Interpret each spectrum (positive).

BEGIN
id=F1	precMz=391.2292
99.0441 (0.05) C5H7O2+;
109.0651 (0.06) C7H9O+;
111.0793 (0.05) C7H11O+;
123.0391 (0.05);
134.0709 (0.05);
143.1050 (0.08) C8H15O2+;
156.0938 (0.05);
157.0827 (0.10);
163.1103 (0.08) C11H15O+;
171.1030 (0.11);
175.0907 (0.11);
183.1330 (0.09);
189.1126 (0.10) C9H17O4+;
190.1101 (0.05);
195.0842 (0.05) C7H15O6+;
209.1138 (0.09) C12H17O3+;
211.0321 (0.05);
213.1101 (0.11) C11H17O4+;
217.0876 (0.05);
217.1406 (0.20) C11H21O4+;
227.1249 (0.19) C12H19O4+;
231.1203 (0.20) C11H19O5+;
233.1431 (0.05);
245.1362 (0.28) C12H21O5+;
251.0440 (0.07);
251.2245 (0.06);
278.2231 (0.05);
296.1830 (0.05);
336.2394 (0.05);
355.2087 (0.42) C19H31O6+ (loss of 2 H2O);
356.2137 (0.06);
373.2227 (1.00) C19H33O7+ (loss of H2O);
374.2235 (0.30);
375.2253 (0.07);
377.3336 (0.05);
389.1870 (0.12)
END
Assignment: Tentative composition C19H35O8+. RT 3.9 min.

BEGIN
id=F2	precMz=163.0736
103.0539 (0.05) C8H7+ (loss of C2H4O2);
104.8510 (0.06);
105.0037 (0.07);
105.0320 (1.00) C7H5O+ (loss of C3H6O);
105.0648 (0.07);
106.0380 (0.08);
107.0344 (0.06);
107.0653 (0.08);
115.0403 (0.06);
119.0451 (0.06);
125.9897 (0.05);
131.0497 (0.07) C9H7O+ (loss of CH4O);
135.0419 (0.06) C8H7O2+ (loss of C2H4);
138.0995 (0.05);
147.0819 (0.07);
161.0871 (0.09);
163.0744 (0.95) C10H11O2+ (precursor)
END
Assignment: Tentative composition C10H11O2+. This scan alone may not settle the call. RT 3.9 min.
Chance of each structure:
- Allyl benzoate, C=CCOC(=O)c1ccccc1 as [M+H]+ 0.30
- Benzoylacetone, CC(=O)CC(=O)c1ccccc1 as [M+H]+ 0.09
- 3-hydroxypropyl benzoate, O=C(OCCCO)c1ccccc1 as [M+H-H2O]+ 0.05
- not listed 0.56

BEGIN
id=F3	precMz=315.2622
105.0317 (0.06) C7H5O+;
149.0577 (0.33) C9H9O2+;
150.0601 (0.04);
173.0962 (0.02);
177.0892 (0.03);
212.1994 (1.00) C13H26NO+;
213.2030 (0.23);
315.2606 (0.02) C17H35N2O3+ (precursor)
END
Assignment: Tentatively 2-[3-(decanoylamino)propyl-dimethylazaniumyl]acetate, CCCCCCCCCC(=O)NCCC[N+](C)(C)CC(=O)[O-] (C17H34N2O3, [M+H]+). RT 3.9 min.
Chance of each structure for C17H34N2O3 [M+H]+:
- 2-[3-(decanoylamino)propyl-dimethylazaniumyl]acetate, CCCCCCCCCC(=O)NCCC[N+](C)(C)CC(=O)[O-] 0.50
- not listed 0.50

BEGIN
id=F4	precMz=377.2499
101.1305 (0.07) C7H17+;
105.0689 (0.07) C8H9+;
117.0706 (0.06) C9H9+;
125.0939 (0.11) C8H13O+;
132.0779 (0.08);
135.0788 (0.06) C9H11O+;
143.1054 (0.16) C8H15O2+;
149.0074 (0.08) C4H5O6+;
149.0955 (0.08) C10H13O+;
154.0661 (0.08);
163.1124 (0.07) C11H15O+;
165.0517 (0.07) C9H9O3+;
166.0237 (0.08);
167.1066 (0.10) C10H15O2+;
187.1502 (0.07);
189.0863 (0.07);
189.1248 (0.10) C13H17O+;
192.0945 (0.08);
215.1824 (0.07);
217.1406 (0.40) C11H21O4+;
237.1399 (0.08);
239.1280 (0.07);
241.1942 (0.07) C18H25+;
245.1327 (0.06);
247.0821 (0.06);
247.1508 (0.07) C12H23O5+;
277.1067 (0.07);
285.2086 (0.10);
304.2194 (0.07);
305.1369 (0.08);
323.2190 (0.07) C19H31O4+ (loss of 3 H2O);
333.1740 (0.09);
342.2101 (0.08);
359.2415 (1.00) C19H35O6+ (loss of H2O);
360.2471 (0.24);
361.2706 (0.09)
END
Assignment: Tentative composition C19H37O7+. RT 3.9 min.

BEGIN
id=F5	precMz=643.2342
95.0467 (0.19) C6H7O+;
119.0794 (0.14);
121.0628 (0.17) C8H9O+;
131.0835 (0.16) C10H11+;
133.0621 (0.17) C9H9O+;
135.0787 (0.12) C9H11O+;
137.0570 (0.16);
163.0757 (0.18) C10H11O2+;
167.0690 (0.33) C9H11O3+;
168.0725 (0.14);
181.0467 (0.62) C9H9O4+;
181.1019 (0.13) C14H13+;
191.0689 (0.47) C11H11O3+;
195.0999 (0.16) C11H15O3+;
201.1252 (0.13) C14H17O+;
205.0840 (0.15) C12H13O3+;
207.0646 (0.13) C11H11O4+;
225.0736 (0.23) C11H13O5+;
233.0789 (0.33) C13H13O4+;
245.0760 (0.13);
245.1451 (0.11);
249.0987 (0.12);
263.0873 (0.38) C14H15O5+;
265.0976 (0.19) C21H13+;
357.1375 (0.16) C13H25O11+;
385.1310 (0.16) C14H25O12+;
387.1715 (0.13);
395.1339 (0.14) C19H23O9+;
417.1519 (1.00) C22H25O8+;
418.1584 (0.23);
419.1517 (0.13) C18H27O11+;
420.2218 (0.15);
464.6819 (0.12);
513.5302 (0.12);
542.6631 (0.12);
641.3541 (0.13)
END
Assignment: Tentative composition C33H39O13+. This scan alone may not settle the call. RT 4.0 min.

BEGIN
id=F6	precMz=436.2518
98.0552 (0.07);
106.0432 (0.07);
109.0326 (0.08);
125.0941 (0.17) C8H13O+;
153.0830 (0.07);
155.0707 (0.20) C8H11O3+;
175.0661 (0.09);
177.0905 (0.07) C11H13O2+;
179.1274 (0.07) C8H19O4+;
213.1117 (0.34) C11H17O4+;
223.1228 (0.08);
225.0693 (0.13);
227.1258 (0.46) C12H19O4+;
228.1278 (0.09);
231.1206 (1.00) C11H19O5+;
232.1271 (0.12);
245.1015 (0.07) C11H17O6+;
245.1363 (0.91) C12H21O5+;
246.1428 (0.17);
261.1113 (0.11);
277.1099 (0.08);
317.0754 (0.07);
319.1818 (0.07);
337.0938 (0.09);
355.0939 (0.08);
365.2472 (0.07) C18H37O7+ (loss of C2HNO2);
373.1183 (0.08);
383.2042 (0.29) C20H31O7+ (loss of 2 H2O + NH3);
384.2064 (0.11);
390.1687 (0.10);
401.2151 (0.76) C20H33O8+ (loss of H2O + NH3);
402.2173 (0.28);
403.2345 (0.11);
433.2052 (0.21);
433.2557 (0.07);
434.2155 (0.25)
END
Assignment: Tentative composition C20H38NO9+. RT 4.0 min.

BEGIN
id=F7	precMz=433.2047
99.0428 (0.01) C5H7O2+;
101.0575 (0.01) C5H9O2+;
105.0330 (0.01) C7H5O+;
111.0431 (0.04) C6H7O2+;
112.0461 (0.01);
113.0583 (0.03) C6H9O2+;
115.0530 (0.01) C9H7+;
127.0734 (0.04) C7H11O2+;
137.0586 (0.01) C8H9O2+;
155.0685 (0.18) C8H11O3+;
155.1006 (0.01);
156.0724 (0.01);
168.9880 (0.01);
173.0791 (0.03) C8H13O4+;
199.0954 (0.02) C10H15O4+;
201.0952 (0.01);
209.0842 (0.01);
217.1063 (0.04) C10H17O5+;
227.1246 (0.02) C12H19O4+;
231.1175 (0.01) C18H15+;
243.1197 (0.02) C12H19O5+;
245.1402 (0.02);
261.1291 (0.01) C12H21O6+;
345.1522 (0.03) C16H25O8+ (loss of C4H8O2);
353.1144 (0.01);
377.2616 (0.01);
378.2409 (0.02);
383.2093 (0.01);
389.1811 (0.08) C18H29O9+ (loss of C2H4O);
390.1873 (0.02);
401.2110 (0.01);
401.2459 (0.01);
413.2163 (0.03);
414.2179 (0.01);
431.2456 (0.01);
433.2053 (1.00) C20H33O10+ (precursor)
END
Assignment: Likely formula C20H32O10 ([M+H]+, ion C20H33O10+). RT 4.0 min.
Chance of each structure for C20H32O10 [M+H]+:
- 1,4,7,14,17,20-hexaoxacyclohexacosane-8,13,21,26-tetrone, O=C1CCCCC(=O)OCCOCCOC(=O)CCCCC(=O)OCCOCCO1 0.49
- not listed 0.51

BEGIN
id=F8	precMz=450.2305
111.0424 (0.06) C6H7O2+;
113.0602 (0.02);
127.0736 (0.05) C7H11O2+;
155.0688 (0.12) C8H11O3+;
173.0769 (0.05);
236.0794 (0.02);
389.1807 (0.02);
433.2059 (1.00) C20H33O10+ (loss of NH3);
434.2085 (0.24);
435.2099 (0.06);
450.2327 (0.06) C20H36NO10+ (precursor)
END
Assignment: Tentatively 1,4,7,14,17,20-hexaoxacyclohexacosane-8,13,21,26-tetrone, O=C1CCCCC(=O)OCCOCCOC(=O)CCCCC(=O)OCCOCCO1 (C20H32O10, [M+NH4]+). RT 4.0 min.
Chance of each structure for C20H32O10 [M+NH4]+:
- 1,4,7,14,17,20-hexaoxacyclohexacosane-8,13,21,26-tetrone, O=C1CCCCC(=O)OCCOCCOC(=O)CCCCC(=O)OCCOCCO1 0.53
- C1COC2COC3C(COC23)OCCOCCOC2COC3C(COC23)OCCO1 0.09
- not listed 0.38

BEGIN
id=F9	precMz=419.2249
93.0705 (0.09) C7H9+;
97.1002 (0.10) C7H13+;
109.0659 (0.07) C7H9O+;
125.0972 (0.12) C8H13O+;
135.0820 (0.07);
157.0823 (0.13);
167.0669 (0.07);
171.1003 (0.19) C9H15O3+;
175.0952 (0.09) C8H15O4+;
179.9747 (0.06);
181.0515 (0.07);
191.0626 (0.08);
213.1136 (0.20);
214.1121 (0.09);
217.1432 (0.29) C11H21O4+;
225.1142 (0.06);
227.1253 (0.56) C12H19O4+;
228.1300 (0.12);
229.1443 (0.12) C12H21O4+;
231.1203 (0.25) C11H19O5+;
232.1227 (0.13);
245.1346 (0.63) C12H21O5+;
246.1374 (0.11);
247.1406 (0.09);
258.1024 (0.08);
261.1073 (0.09);
303.1506 (0.13);
369.2265 (0.21);
383.2071 (0.38) C20H31O7+ (loss of 2 H2O);
384.2080 (0.18);
385.2638 (0.08);
387.2376 (0.57);
401.2144 (1.00) C20H33O8+ (loss of H2O);
402.2185 (0.26);
403.2219 (0.10);
417.1530 (0.07)
END
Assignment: Tentative composition C20H35O9+. RT 4.1 min.

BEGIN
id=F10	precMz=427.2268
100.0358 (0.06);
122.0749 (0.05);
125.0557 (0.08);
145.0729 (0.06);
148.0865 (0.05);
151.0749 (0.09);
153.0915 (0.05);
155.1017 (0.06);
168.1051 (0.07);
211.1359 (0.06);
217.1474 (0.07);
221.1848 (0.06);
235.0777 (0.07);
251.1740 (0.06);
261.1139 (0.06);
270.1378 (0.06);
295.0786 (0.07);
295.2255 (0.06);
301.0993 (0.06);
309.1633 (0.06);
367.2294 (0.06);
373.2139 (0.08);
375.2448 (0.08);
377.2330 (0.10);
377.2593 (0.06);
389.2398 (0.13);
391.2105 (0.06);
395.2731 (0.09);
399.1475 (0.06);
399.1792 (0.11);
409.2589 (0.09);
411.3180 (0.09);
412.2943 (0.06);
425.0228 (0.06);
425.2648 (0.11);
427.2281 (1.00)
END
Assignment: Tentative composition C20H36NaO8+. This ion alone may not settle the call. RT 4.1 min.

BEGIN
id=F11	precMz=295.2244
95.0836 (0.23) C7H11+;
99.0485 (0.11);
99.0800 (0.15) C6H11O+;
105.0682 (0.17) C8H9+;
109.0971 (0.19);
111.1164 (0.10) C8H15+;
121.1017 (0.14) C9H13+;
125.0939 (0.17) C8H13O+;
127.1161 (0.21);
135.1175 (0.25) C10H15+;
137.0957 (0.21) C9H13O+;
139.1119 (0.12) C9H15O+;
143.1056 (0.14) C8H15O2+;
147.0806 (0.17) C10H11O+;
151.1080 (0.16);
153.0867 (0.14);
153.1263 (0.12) C10H17O+;
161.1278 (0.11);
163.1119 (0.14) C11H15O+;
165.1252 (0.12) C11H17O+;
167.0679 (0.25) C9H11O3+;
171.1079 (0.11);
179.1412 (0.20) C12H19O+;
185.0805 (0.11);
189.1097 (0.18);
207.1373 (0.22) C13H19O2+ (loss of C5H12O);
209.1559 (0.14);
231.2009 (0.19);
259.2046 (0.11) C18H27O+ (loss of 2 H2O);
260.2111 (0.20);
261.1794 (0.12);
275.1993 (0.12);
277.2157 (1.00) C18H29O2+ (loss of H2O);
278.2187 (0.19);
293.2093 (0.12);
295.2218 (0.69) C18H31O3+ (precursor)
END
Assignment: Tentative composition C18H31O3+. RT 4.1 min.

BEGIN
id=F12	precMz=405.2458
125.0947 (0.08) C8H13O+;
143.1068 (0.03);
171.0998 (0.10) C9H15O3+;
189.1110 (0.07) C9H17O4+;
193.1196 (0.03);
199.1318 (0.02);
217.1415 (0.16) C11H21O4+;
218.1458 (0.03);
227.1267 (0.19) C12H19O4+;
228.1305 (0.04);
245.1364 (0.27) C12H21O5+;
246.1405 (0.05);
285.1661 (0.04);
293.2090 (0.02);
313.1950 (0.03);
367.2472 (0.03);
369.2254 (0.21) C20H33O6+ (loss of 2 H2O);
370.2291 (0.05);
387.2361 (1.00) C20H35O7+ (loss of H2O);
388.2393 (0.24);
389.2414 (0.03)
END
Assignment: Tentative composition C20H37O8+. RT 4.1 min.

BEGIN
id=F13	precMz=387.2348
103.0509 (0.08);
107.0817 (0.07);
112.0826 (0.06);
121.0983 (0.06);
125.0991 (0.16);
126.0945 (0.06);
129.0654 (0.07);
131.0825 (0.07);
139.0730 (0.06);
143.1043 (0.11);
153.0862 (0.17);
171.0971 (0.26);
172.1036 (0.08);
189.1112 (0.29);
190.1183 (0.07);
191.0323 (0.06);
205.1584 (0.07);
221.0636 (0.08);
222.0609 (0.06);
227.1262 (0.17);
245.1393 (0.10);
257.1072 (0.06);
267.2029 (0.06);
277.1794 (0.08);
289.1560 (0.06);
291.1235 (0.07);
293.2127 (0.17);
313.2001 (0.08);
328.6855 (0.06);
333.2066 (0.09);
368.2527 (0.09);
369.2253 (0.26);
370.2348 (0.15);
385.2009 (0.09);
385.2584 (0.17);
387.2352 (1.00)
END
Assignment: Tentative composition C20H35O7+. This ion alone may not settle the call. RT 4.1 min.

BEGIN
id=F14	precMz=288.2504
91.0542 (0.04) C7H7+;
93.0552 (0.04) C3H9O3+;
113.0974 (0.05);
121.1017 (0.05) C9H13+;
123.0811 (0.05) C8H11O+;
125.0923 (0.04);
128.0624 (0.05);
129.0696 (0.05);
137.0920 (0.06);
139.1130 (0.04);
151.0744 (0.05);
153.1299 (0.12);
165.1254 (0.05);
169.1564 (0.04) C11H21O+;
173.0937 (0.08);
183.1385 (0.04);
191.0984 (0.04);
201.1084 (0.06);
202.0749 (0.04);
220.0983 (0.05);
222.2176 (0.24);
231.0352 (0.05);
234.2253 (0.07);
244.0664 (0.06);
250.2157 (0.10);
252.2299 (1.00) C16H30NO+ (loss of 2 H2O);
253.2305 (0.14);
254.2368 (0.04);
261.1175 (0.05);
268.1323 (0.05);
268.2691 (0.05);
270.2433 (0.05) C16H32NO2+ (loss of H2O);
271.2395 (0.04);
272.1221 (0.04);
273.1852 (0.08);
283.1062 (0.05)
END
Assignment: Tentative composition C16H34NO3+. This scan alone may not settle the call. RT 4.2 min.

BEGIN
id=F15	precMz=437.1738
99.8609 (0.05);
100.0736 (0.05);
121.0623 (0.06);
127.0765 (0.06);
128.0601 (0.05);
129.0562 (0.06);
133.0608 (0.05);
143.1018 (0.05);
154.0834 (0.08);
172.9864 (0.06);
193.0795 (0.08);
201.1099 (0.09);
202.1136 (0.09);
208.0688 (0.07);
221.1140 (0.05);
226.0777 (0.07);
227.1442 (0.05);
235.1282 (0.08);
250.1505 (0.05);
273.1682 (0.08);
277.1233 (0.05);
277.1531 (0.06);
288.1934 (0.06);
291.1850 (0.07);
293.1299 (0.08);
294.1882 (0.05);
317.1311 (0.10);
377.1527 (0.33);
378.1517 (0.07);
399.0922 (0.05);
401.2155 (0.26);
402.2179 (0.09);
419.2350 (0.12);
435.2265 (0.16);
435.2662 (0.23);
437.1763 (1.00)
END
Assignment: Tentative composition C20H30NaO9+. This scan alone may not settle the call. RT 4.2 min.

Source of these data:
Sample origin: Homo sapiens
Acquired on: maXis
This injection: material: skin swab
Data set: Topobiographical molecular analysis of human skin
